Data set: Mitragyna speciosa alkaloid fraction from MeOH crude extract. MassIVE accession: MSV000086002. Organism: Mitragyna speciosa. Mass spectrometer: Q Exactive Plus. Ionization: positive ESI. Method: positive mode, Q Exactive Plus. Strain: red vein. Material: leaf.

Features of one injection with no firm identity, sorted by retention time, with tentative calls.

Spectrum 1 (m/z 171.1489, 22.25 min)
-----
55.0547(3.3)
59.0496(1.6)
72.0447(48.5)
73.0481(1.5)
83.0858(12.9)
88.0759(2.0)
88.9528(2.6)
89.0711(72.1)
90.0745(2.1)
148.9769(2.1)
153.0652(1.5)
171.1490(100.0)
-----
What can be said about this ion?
C9H19N2O+; most likely C9H18N2O as [M+H]+. No structure assigned. (p = 0.90).
Structure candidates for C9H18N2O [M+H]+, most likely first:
3-Cyclohexyl-1,1-dimethylurea, CN(C)C(=O)NC1CCCCC1 (0.14)
none of these (0.86)
Peak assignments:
55.0547: C4H7+
72.0447: C3H6NO+
83.0858: C6H11+
89.0711: C3H9N2O+
171.1490: precursor

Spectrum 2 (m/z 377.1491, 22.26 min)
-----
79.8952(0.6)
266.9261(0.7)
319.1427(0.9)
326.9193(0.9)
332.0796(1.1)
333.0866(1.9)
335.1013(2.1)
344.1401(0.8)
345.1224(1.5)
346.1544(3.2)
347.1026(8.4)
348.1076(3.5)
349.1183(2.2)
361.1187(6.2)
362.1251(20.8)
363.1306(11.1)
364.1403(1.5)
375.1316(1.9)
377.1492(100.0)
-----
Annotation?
Neutral losses: C2H4 to 349.1183, C3H6 to 335.1013.

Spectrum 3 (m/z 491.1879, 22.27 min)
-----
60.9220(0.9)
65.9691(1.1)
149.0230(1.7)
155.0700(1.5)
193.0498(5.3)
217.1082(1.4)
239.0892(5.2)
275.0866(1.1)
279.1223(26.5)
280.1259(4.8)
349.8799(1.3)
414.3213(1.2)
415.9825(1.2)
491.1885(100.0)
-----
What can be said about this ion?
Formula candidates: C29H31O5S+ (score 0.24, explains 71%).
